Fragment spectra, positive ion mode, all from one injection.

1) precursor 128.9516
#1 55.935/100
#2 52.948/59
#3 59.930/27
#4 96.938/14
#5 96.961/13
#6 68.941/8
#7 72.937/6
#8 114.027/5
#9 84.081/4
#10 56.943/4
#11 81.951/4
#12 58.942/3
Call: Likely inorganic or metal-containing ion.

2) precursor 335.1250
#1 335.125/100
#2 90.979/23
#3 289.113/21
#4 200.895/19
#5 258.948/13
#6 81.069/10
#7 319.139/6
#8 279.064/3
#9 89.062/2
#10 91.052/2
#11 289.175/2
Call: Best ion formula, uncertain: C19H20NaO4+.

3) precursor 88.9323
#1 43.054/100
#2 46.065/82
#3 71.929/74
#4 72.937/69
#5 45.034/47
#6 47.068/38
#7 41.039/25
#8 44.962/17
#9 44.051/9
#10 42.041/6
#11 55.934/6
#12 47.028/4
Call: Likely iron adduct ion: FeHO2+.

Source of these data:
Species: Homo sapiens
Mass spectrometer: 6545 Q-TOF LC/MS
Project: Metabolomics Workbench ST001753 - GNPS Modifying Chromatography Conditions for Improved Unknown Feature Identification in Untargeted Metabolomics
